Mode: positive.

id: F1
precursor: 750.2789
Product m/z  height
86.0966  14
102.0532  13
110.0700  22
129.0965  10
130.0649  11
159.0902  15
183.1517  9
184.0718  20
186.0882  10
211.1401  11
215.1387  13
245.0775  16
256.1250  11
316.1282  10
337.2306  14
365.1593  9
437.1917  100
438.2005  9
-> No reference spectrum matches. No formula scored well. Low-mass fragments fit 130.0649 C9H8N+, 86.0966 C5H12N+. It comes off at 360 s.

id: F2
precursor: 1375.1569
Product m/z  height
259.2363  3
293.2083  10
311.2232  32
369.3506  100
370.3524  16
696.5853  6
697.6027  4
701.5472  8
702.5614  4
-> Tentatively the lipid CE 18:3;O2 (C45H74O4, [2M+NH4]+). This ion alone may not settle the call. It comes off at 577 s.
Peaks:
- 293.2083 = C18H29O3+
- 369.3506 = C27H45+

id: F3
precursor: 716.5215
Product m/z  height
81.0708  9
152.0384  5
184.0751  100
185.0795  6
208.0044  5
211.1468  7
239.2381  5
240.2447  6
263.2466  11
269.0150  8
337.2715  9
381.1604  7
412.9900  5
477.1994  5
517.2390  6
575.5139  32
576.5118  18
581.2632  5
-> Ion C39H75NO8P+, likely [M+H]+ of C39H74NO8P; structure open. Likely class: Glycerophospholipids. It comes off at 415 s.
Peaks:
- 81.0708 = C6H9+
- 239.2381 = C16H31O+
- 337.2715 = C21H37O3+
- 575.5139 = C34H72O4P+
- 576.5118 = C33H71NO4P+

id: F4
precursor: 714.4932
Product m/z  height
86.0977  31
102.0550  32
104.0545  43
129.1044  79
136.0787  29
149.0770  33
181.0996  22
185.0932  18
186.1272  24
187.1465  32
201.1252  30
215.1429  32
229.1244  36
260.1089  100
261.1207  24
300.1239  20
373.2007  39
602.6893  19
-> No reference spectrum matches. No formula scored well. Low-mass fragments fit 102.0550 C4H8NO2+. It comes off at 268 s.

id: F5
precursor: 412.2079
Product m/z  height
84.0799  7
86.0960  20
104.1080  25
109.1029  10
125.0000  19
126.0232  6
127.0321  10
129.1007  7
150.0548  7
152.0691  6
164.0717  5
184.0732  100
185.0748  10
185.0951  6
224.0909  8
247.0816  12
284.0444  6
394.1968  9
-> Ion C17H35NO8P+, likely [M+H]+ of C17H34NO8P; structure open. Likely class: Glycerophospholipids. A better scan would help confirm this. It comes off at 204 s.
Peaks:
- 84.0799 = C5H10N+
- 86.0960 = C5H12N+
- 104.1080 = C5H14NO+
- 125.0000 = C2H6O4P+
- 150.0548 = C8H8NO2+
- 152.0691 = C8H10NO2+
- 185.0951 = C13H13O+
- 224.0909 = C11H14NO4+
- 394.1968 = C17H33NO7P+ (H2O lost)

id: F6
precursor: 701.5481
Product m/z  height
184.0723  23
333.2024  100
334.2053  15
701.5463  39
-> Ion C45H74NaO4+, likely [M+Na]+ of C45H74O4; structure open. Likely class: Steroids and steroid derivatives. It comes off at 678 s.

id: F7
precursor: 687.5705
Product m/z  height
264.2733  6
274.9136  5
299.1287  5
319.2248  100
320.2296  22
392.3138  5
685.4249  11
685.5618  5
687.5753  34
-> Probably CE 18:2;O, C45H76O3, as [M+Na]+. It comes off at 758 s.

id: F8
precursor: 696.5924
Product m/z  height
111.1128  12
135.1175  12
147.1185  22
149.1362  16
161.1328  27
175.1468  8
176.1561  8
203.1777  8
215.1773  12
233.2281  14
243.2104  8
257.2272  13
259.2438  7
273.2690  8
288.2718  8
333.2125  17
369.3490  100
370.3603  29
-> Probably CE 18:3;O2, C45H74O4, as [M+NH4]+. It comes off at 679 s.
Peaks:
- 135.1175 = C10H15+
- 161.1328 = C12H17+
- 175.1468 = C13H19+
- 203.1777 = C15H23+
- 215.1773 = C16H23+
- 243.2104 = C18H27+
- 257.2272 = C19H29+
- 369.3490 = C27H45+

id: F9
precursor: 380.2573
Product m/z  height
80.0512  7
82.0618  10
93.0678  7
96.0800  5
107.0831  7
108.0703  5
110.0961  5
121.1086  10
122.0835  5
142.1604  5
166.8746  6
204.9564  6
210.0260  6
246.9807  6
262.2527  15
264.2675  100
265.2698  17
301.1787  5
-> The ion is C18H39NO5P+. A better scan would help confirm this. It comes off at 359 s.

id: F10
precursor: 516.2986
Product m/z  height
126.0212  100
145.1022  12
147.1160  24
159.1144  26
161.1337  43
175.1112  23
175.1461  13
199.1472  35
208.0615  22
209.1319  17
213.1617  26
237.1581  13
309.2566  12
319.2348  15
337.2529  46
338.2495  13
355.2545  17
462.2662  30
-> [M+H]+ of C26H45NO7S; probably taurohyocholic acid, CC(CCC(=O)NCCS(=O)(=O)O)C1CCC2C3C(O)C(O)C4CC(O)CCC4(C)C3CCC12C or a near isomer. Likely class: Steroids and steroid derivatives. It comes off at 255 s.
Peaks:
- 126.0212 = C2H8NO3S+
- 145.1022 = C11H13+
- 147.1160 = C11H15+
- 175.1112 = C12H15O+
- 199.1472 = C15H19+
- 208.0615 = C10H10NO4+
- 209.1319 = C16H17+
- 213.1617 = C16H21+
- 309.2566 = C23H33+
- 462.2662 = C26H40NO4S+ (3 H2O lost)
Ranked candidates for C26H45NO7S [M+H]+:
- taurohyocholic acid, CC(CCC(=O)NCCS(=O)(=O)O)C1CCC2C3C(O)C(O)C4CC(O)CCC4(C)C3CCC12C 0.44
- CC(CCC(=O)NCCS(=O)(=O)O)C1CCC2C3(O)CCC4CC(O)CCC4(C)C3CC(O)C12C 0.07
- CC(CCC(=O)NCCS(=O)(=O)O)C1CCC2(O)C3C(O)CC4CC(O)CCC4(C)C3CCC12C 0.04
- not listed 0.45

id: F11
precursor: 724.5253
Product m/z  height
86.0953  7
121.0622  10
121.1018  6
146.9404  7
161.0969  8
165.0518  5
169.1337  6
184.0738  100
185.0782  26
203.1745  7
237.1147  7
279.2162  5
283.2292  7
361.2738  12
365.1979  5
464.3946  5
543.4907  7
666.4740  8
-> Ion formula probably C41H75NO7P+. Likely class: Glycerophospholipids. It comes off at 424 s.
Peaks:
- 86.0953 = C5H12N+
- 121.1018 = C9H13+
- 161.0969 = C11H13O+
- 361.2738 = C23H37O3+

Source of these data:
Species: Mus musculus
Mass spectrometer: maXis
Study design: Blood samples from antibiotic-treated mice were profiled by mass spectrometry.
Method: maXis qTOF
Material: blood
Dataset: Antibiotic Mice blood 2.11.19
Repository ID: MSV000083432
